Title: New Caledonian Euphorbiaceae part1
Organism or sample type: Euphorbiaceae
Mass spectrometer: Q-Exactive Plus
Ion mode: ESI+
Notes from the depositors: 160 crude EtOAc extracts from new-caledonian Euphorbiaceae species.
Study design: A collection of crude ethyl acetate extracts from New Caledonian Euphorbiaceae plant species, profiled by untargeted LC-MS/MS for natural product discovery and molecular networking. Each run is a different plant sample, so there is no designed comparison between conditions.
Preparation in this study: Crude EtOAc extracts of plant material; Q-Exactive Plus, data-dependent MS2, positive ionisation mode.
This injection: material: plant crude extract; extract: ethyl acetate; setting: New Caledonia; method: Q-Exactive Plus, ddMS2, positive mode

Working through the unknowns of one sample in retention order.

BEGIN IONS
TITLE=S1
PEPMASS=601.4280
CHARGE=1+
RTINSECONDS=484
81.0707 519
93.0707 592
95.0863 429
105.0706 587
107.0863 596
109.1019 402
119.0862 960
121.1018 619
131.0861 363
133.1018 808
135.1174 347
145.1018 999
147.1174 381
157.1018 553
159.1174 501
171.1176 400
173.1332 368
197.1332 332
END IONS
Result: By mass alone: 173.1332 C13H17+, 171.1176 C13H15+, 159.1174 C12H15+, 157.1018 C12H13+, 131.0861 C10H11+, 119.0862 C9H11+, 107.0863 C8H11+.

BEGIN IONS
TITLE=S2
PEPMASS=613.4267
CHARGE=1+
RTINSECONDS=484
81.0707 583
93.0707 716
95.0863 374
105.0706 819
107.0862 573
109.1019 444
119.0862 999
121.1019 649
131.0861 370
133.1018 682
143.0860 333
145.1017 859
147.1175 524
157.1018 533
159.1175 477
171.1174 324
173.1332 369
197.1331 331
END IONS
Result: By mass alone: 173.1332 C13H17+, 171.1174 C13H15+, 159.1175 C12H15+, 157.1018 C12H13+, 143.0860 C11H11+, 131.0861 C10H11+, 119.0862 C9H11+, 107.0862 C8H11+.

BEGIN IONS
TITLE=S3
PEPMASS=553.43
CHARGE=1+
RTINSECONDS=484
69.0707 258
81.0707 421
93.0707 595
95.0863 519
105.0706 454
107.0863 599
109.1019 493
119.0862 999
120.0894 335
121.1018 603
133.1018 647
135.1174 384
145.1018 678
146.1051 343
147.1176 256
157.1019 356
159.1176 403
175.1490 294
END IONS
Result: By mass alone: 159.1176 C12H15+, 157.1019 C12H13+, 119.0862 C9H11+, 109.1019 C8H13+, 105.0706 C8H9+.

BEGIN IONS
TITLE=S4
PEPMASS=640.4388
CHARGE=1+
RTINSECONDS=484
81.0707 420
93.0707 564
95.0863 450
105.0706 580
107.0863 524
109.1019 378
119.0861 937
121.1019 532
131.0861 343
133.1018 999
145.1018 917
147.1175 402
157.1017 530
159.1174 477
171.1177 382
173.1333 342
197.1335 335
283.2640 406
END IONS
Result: By mass alone: 173.1333 C13H17+, 171.1177 C13H15+, 159.1174 C12H15+, 157.1017 C12H13+, 131.0861 C10H11+, 119.0861 C9H11+, 109.1019 C8H13+, 105.0706 C8H9+.

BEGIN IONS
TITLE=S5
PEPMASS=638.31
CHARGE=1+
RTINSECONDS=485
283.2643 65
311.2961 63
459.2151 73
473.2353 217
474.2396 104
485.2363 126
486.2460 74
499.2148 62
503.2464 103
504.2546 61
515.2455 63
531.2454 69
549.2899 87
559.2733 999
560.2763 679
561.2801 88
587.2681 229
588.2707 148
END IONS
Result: No confident match or formula.

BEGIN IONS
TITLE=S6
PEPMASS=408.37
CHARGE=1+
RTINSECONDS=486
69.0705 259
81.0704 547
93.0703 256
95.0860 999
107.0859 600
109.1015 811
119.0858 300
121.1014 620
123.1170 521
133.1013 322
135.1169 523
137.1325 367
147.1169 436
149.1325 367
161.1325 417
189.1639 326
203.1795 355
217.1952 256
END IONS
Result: Ion formula probably C30H47+. What was isolated is the M+1 isotope of that ion. Estimated probability 0.89.

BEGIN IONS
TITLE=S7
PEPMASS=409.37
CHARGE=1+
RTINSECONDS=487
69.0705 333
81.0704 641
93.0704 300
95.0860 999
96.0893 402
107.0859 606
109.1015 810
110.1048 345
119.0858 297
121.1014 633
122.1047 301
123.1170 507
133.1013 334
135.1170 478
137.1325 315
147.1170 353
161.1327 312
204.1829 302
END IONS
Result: By mass alone: 161.1327 C12H17+, 137.1325 C10H17+, 119.0858 C9H11+, 109.1015 C8H13+, 107.0859 C8H11+, 95.0860 C7H11+, 93.0704 C7H9+, 81.0704 C6H9+, 69.0705 C5H9+.

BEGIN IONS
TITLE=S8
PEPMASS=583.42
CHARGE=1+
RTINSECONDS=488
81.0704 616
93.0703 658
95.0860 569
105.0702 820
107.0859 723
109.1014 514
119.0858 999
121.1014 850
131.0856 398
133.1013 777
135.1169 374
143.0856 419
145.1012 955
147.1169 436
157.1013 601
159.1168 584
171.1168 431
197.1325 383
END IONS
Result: By mass alone: 171.1168 C13H15+, 159.1168 C12H15+, 157.1013 C12H13+, 143.0856 C11H11+, 131.0856 C10H11+, 119.0858 C9H11+, 109.1014 C8H13+, 107.0859 C8H11+, 105.0702 C8H9+, 95.0860 C7H11+, 93.0703 C7H9+, 81.0704 C6H9+.

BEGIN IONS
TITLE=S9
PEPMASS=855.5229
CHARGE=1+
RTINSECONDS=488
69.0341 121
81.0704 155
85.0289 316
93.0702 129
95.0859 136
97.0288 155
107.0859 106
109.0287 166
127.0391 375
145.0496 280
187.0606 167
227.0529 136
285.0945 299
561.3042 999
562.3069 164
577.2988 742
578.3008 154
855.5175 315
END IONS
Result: By mass alone: 145.0496 C6H9O4+, 127.0391 C6H7O3+, 109.0287 C6H5O2+, 107.0859 C8H11+, 97.0288 C5H5O2+, 95.0859 C7H11+, 93.0702 C7H9+, 85.0289 C4H5O2+, 81.0704 C6H9+, 69.0341 C4H5O+.

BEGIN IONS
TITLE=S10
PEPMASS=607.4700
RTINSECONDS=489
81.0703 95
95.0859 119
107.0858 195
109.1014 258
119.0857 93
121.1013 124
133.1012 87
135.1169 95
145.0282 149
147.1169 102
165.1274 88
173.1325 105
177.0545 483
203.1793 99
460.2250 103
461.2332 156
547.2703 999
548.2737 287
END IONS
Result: By mass alone: 173.1325 C13H17+, 165.1274 C11H17O+, 119.0857 C9H11+, 109.1014 C8H13+, 107.0858 C8H11+, 95.0859 C7H11+, 81.0703 C6H9+.

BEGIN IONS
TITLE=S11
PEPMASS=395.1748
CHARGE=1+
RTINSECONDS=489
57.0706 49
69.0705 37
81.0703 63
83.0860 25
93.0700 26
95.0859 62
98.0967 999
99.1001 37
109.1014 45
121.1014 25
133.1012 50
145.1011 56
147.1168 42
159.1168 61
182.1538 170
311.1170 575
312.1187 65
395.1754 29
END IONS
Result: By mass alone: 159.1168 C12H15+, 98.0967 C6H12N+, 95.0859 C7H11+, 81.0703 C6H9+.

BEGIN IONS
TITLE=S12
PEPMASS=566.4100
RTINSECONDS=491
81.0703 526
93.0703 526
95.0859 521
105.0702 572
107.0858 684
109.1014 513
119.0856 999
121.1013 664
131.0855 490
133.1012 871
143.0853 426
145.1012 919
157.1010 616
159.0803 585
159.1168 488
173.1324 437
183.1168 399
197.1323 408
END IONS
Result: By mass alone: 173.1324 C13H17+, 159.1168 C12H15+, 157.1010 C12H13+, 143.0853 C11H11+, 131.0855 C10H11+, 119.0856 C9H11+, 109.1014 C8H13+, 107.0858 C8H11+, 105.0702 C8H9+, 95.0859 C7H11+, 93.0703 C7H9+, 81.0703 C6H9+.

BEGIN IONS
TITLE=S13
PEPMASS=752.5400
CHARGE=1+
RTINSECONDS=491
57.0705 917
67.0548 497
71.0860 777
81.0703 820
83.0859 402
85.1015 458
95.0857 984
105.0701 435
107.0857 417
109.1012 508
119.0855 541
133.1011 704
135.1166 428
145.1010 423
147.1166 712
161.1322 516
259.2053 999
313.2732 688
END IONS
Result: By mass alone: 161.1322 C12H17+, 119.0855 C9H11+, 109.1012 C8H13+, 107.0857 C8H11+, 105.0701 C8H9+, 95.0857 C7H11+, 85.1015 C6H13+, 83.0859 C6H11+, 81.0703 C6H9+, 71.0860 C5H11+, 67.0548 C5H7+, 57.0705 C4H9+.

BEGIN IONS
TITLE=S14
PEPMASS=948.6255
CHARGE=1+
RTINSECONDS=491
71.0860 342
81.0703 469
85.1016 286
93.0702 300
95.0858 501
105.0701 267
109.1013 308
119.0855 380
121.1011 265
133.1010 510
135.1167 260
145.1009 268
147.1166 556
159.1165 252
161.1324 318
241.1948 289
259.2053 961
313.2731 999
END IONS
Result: By mass alone: 161.1324 C12H17+, 159.1165 C12H15+, 119.0855 C9H11+, 109.1013 C8H13+, 105.0701 C8H9+, 95.0858 C7H11+, 93.0702 C7H9+, 85.1016 C6H13+, 81.0703 C6H9+, 71.0860 C5H11+.

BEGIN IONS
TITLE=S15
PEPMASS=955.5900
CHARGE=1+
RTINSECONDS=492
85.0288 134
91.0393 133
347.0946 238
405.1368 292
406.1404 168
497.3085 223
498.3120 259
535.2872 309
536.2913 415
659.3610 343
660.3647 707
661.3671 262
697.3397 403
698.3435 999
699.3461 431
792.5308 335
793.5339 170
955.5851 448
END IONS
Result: By mass alone: 91.0393 C3H7O3+, 85.0288 C4H5O2+.

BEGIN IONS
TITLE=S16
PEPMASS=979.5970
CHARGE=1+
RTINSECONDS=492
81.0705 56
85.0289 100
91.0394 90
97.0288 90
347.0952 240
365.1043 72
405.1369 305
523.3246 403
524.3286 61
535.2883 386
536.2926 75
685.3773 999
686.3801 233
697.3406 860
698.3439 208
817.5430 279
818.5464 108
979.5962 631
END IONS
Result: By mass alone: 97.0288 C5H5O2+, 91.0394 C3H7O3+, 85.0289 C4H5O2+, 81.0705 C6H9+.

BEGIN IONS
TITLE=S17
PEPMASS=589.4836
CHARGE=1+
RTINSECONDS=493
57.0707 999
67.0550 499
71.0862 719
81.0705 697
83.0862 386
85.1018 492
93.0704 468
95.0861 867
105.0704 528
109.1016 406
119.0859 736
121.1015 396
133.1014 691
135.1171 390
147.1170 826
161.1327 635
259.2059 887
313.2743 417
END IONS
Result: By mass alone: 161.1327 C12H17+, 119.0859 C9H11+, 109.1016 C8H13+, 105.0704 C8H9+, 95.0861 C7H11+, 93.0704 C7H9+, 85.1018 C6H13+, 83.0862 C6H11+, 81.0705 C6H9+.

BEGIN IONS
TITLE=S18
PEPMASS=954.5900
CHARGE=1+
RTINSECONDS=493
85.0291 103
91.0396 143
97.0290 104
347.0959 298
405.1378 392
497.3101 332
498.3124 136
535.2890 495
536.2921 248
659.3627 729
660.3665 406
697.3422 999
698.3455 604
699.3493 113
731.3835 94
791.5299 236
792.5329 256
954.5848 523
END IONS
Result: By mass alone: 97.0290 C5H5O2+, 91.0396 C3H7O3+, 85.0291 C4H5O2+.

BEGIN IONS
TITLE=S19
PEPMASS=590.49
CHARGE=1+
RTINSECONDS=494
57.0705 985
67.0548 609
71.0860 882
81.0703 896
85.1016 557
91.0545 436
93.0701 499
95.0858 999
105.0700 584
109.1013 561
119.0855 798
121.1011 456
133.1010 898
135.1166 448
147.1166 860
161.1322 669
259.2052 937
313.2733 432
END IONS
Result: By mass alone: 161.1322 C12H17+, 119.0855 C9H11+, 109.1013 C8H13+, 105.0700 C8H9+, 95.0858 C7H11+, 93.0701 C7H9+, 91.0545 C7H7+, 85.1016 C6H13+, 81.0703 C6H9+, 71.0860 C5H11+, 67.0548 C5H7+, 57.0705 C4H9+.

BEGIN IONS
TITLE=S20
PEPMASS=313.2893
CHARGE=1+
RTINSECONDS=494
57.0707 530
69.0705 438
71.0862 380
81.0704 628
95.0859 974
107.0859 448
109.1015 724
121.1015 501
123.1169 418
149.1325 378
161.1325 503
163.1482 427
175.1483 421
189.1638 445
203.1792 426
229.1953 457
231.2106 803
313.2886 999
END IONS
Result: By mass alone: 163.1482 C12H19+, 161.1325 C12H17+, 149.1325 C11H17+, 109.1015 C8H13+, 107.0859 C8H11+, 95.0859 C7H11+, 81.0704 C6H9+, 71.0862 C5H11+, 69.0705 C5H9+.

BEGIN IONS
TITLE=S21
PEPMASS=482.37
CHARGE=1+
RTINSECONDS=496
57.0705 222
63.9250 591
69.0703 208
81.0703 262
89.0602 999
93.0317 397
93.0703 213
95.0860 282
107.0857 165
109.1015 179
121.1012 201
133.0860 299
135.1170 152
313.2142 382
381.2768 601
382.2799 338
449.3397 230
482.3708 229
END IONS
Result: Ion formula probably C30H50NaO3+. What was isolated is the M+1 isotope of that ion. Estimated probability 0.56.

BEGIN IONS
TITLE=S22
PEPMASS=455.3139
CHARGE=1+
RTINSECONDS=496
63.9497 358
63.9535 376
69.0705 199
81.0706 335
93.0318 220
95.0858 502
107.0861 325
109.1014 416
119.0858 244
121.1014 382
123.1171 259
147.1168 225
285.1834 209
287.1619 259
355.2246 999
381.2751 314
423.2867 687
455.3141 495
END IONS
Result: By mass alone: 119.0858 C9H11+, 109.1014 C8H13+, 107.0861 C8H11+, 95.0858 C7H11+, 81.0706 C6H9+, 69.0705 C5H9+.

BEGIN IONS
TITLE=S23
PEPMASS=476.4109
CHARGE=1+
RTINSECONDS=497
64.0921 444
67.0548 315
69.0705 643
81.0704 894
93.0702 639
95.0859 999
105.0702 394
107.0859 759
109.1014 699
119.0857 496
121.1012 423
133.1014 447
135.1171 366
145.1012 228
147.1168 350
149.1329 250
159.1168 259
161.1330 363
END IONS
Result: By mass alone: 161.1330 C12H17+, 159.1168 C12H15+, 149.1329 C11H17+, 119.0857 C9H11+, 109.1014 C8H13+, 107.0859 C8H11+, 105.0702 C8H9+, 95.0859 C7H11+, 93.0702 C7H9+, 81.0704 C6H9+, 69.0705 C5H9+, 67.0548 C5H7+.

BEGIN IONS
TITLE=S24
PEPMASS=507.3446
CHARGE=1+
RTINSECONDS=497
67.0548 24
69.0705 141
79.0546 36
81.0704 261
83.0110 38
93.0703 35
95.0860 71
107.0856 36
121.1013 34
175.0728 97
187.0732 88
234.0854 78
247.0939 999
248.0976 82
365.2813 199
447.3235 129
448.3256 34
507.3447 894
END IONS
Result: By mass alone: 95.0860 C7H11+, 81.0704 C6H9+, 69.0705 C5H9+.

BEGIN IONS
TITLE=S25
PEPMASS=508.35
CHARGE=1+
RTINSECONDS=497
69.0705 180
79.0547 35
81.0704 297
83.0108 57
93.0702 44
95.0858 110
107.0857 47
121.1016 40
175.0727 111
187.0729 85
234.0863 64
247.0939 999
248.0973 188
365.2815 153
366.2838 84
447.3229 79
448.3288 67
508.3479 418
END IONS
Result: By mass alone: 95.0858 C7H11+, 81.0704 C6H9+, 69.0705 C5H9+.
